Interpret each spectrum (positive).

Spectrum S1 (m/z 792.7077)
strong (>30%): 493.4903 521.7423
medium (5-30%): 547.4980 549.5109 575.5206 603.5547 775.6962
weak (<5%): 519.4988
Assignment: Ion formula C49H94NO6+; adduct and structure open. A better scan would help confirm this. Some main peaks are unassigned, so the spectrum may be mixed. Observed at 26.7 min.

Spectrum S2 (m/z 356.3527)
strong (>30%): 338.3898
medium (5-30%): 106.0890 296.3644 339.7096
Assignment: Ion formula C22H46NO2+; adduct and structure open. Some main peaks are unassigned, so the spectrum may be mixed. Observed at 26.9 min.

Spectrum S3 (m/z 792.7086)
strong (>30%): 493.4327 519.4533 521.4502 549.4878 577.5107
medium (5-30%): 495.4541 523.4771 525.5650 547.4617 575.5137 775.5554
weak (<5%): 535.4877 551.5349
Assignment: Ion formula C49H94NO6+; adduct and structure open. Observed at 26.9 min.

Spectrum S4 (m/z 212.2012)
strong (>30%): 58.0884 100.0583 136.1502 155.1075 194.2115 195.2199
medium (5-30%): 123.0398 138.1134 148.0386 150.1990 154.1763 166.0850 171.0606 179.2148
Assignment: Ion formula probably C13H26NO+. Some main peaks are unassigned, so the spectrum may be mixed. Observed at 27.0 min.

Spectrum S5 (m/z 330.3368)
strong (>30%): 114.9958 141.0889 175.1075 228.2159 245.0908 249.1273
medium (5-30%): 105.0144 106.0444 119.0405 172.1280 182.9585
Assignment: Ion formula probably C20H44NO2+. Some main peaks are unassigned, so the spectrum may be mixed. Observed at 27.0 min.

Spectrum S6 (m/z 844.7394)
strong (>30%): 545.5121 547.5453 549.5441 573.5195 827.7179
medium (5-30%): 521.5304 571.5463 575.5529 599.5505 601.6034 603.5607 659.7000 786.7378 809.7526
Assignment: Ion formula C53H98NO6+; adduct and structure open. Observed at 27.0 min.

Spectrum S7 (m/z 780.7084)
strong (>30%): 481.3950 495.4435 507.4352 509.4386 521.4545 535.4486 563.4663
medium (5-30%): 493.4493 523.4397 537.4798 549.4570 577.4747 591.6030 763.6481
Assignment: Ion formula C48H94NO6+; adduct and structure open. Some main peaks are unassigned, so the spectrum may be mixed. Observed at 27.0 min.

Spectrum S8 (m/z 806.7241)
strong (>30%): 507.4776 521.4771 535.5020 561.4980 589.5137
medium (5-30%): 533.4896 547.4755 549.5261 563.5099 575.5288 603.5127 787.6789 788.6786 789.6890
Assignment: Ion formula C50H96NO6+; adduct and structure open. Observed at 27.0 min.

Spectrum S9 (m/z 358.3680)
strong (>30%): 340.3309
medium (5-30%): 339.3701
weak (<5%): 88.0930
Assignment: Ion formula probably C22H48NO2+. Observed at 27.1 min.

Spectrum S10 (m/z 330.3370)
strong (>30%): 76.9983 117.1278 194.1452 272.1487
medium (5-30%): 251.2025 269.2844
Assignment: Ion formula C20H44NO2+; adduct and structure open. Some main peaks are unassigned, so the spectrum may be mixed. Observed at 27.1 min.

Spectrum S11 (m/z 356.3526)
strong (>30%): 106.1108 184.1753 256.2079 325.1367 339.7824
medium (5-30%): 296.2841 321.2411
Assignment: Ion formula C22H46NO2+; adduct and structure open. Some main peaks are unassigned, so the spectrum may be mixed. Observed at 27.2 min.

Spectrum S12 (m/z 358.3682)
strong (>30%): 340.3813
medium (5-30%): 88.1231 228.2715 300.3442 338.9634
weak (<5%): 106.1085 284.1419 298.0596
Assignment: Ion formula probably C22H48NO2+. Some main peaks are unassigned, so the spectrum may be mixed. Observed at 27.2 min.

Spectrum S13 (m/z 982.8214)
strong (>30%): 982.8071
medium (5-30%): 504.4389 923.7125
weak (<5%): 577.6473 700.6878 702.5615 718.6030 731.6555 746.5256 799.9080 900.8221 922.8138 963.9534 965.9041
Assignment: Ion formula C58H113NO8P+; adduct and structure open. Another ion of the same compound would help confirm this. Observed at 27.2 min.

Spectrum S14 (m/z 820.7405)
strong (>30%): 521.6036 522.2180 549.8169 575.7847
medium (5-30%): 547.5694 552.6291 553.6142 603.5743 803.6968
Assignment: Ion formula C51H98NO6+; adduct and structure open. A better scan would help confirm this. Some main peaks are unassigned, so the spectrum may be mixed. Observed at 27.2 min.

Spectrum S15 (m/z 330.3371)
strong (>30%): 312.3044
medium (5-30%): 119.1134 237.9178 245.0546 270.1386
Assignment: Ion formula C20H44NO2+; adduct and structure open. A better scan would help confirm this. Observed at 27.3 min.

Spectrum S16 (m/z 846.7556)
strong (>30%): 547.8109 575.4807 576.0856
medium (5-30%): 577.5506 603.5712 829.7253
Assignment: Ion formula probably C53H100NO6+. A better scan would help confirm this. Some main peaks are unassigned, so the spectrum may be mixed. Observed at 27.3 min.

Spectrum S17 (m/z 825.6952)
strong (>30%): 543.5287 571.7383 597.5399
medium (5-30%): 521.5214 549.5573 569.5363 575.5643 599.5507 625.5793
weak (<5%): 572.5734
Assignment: Ion formula C51H94NaO6+; adduct and structure open. A better scan would help confirm this. Observed at 27.3 min.

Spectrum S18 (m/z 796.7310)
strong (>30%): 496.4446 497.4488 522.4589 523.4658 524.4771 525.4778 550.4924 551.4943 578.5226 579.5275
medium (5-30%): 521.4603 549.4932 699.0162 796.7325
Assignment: Ion formula probably C49H96NO6+. The selected precursor is its M+2 isotope peak. Observed at 27.3 min.

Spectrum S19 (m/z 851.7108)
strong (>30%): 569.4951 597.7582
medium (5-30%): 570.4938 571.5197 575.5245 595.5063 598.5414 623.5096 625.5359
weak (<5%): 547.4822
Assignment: Ion formula C53H96NaO6+; adduct and structure open. A better scan would help confirm this. Some main peaks are unassigned, so the spectrum may be mixed. Observed at 27.3 min.

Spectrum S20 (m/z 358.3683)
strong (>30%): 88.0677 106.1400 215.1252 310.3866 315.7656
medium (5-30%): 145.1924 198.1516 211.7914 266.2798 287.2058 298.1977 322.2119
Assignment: Ion formula probably C22H48NO2+. Observed at 27.4 min.

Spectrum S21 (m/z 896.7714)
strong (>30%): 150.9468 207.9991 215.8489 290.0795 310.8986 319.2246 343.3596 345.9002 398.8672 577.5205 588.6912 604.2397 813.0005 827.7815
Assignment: Ion formula probably C57H102NO6+. Observed at 27.4 min.

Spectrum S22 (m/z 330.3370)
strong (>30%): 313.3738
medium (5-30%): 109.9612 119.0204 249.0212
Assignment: Ion formula C20H44NO2+; adduct and structure open. Some main peaks are unassigned, so the spectrum may be mixed. Observed at 27.4 min.

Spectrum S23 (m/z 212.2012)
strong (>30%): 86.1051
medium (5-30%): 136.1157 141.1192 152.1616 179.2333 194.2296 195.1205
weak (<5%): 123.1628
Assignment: Ion formula probably C13H26NO+. Some main peaks are unassigned, so the spectrum may be mixed. Observed at 27.5 min.

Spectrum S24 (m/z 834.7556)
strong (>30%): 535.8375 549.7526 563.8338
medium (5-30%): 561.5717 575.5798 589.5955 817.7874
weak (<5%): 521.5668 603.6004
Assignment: Ion formula probably C52H100NO6+. Some main peaks are unassigned, so the spectrum may be mixed. Observed at 27.5 min.

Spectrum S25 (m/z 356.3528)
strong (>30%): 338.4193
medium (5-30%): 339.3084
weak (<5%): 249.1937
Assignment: Ion formula C22H46NO2+; adduct and structure open. Some main peaks are unassigned, so the spectrum may be mixed. Observed at 27.6 min.

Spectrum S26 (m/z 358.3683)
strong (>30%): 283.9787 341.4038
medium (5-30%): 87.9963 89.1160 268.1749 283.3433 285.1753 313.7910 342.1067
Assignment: Ion formula probably C22H48NO2+. Observed at 27.6 min.

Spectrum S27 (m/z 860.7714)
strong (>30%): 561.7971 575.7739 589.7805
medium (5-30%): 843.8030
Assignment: Ion formula probably C54H102NO6+. A better scan would help confirm this. Some main peaks are unassigned, so the spectrum may be mixed. Observed at 27.6 min.

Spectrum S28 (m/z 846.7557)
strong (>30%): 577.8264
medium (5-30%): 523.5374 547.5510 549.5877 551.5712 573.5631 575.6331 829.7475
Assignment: Ion formula probably C53H100NO6+. Some main peaks are unassigned, so the spectrum may be mixed. Observed at 27.6 min.

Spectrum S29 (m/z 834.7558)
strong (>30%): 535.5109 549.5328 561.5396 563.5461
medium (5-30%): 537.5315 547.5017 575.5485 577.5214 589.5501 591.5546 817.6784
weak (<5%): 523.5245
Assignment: Ion formula probably C52H100NO6+. Observed at 27.7 min.

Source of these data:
Organism or sample type: Homo sapiens
Acquired on: LTQ Orbitrap Velos
Strain: HEK293T
Time: 48 h
Material: cells
Study: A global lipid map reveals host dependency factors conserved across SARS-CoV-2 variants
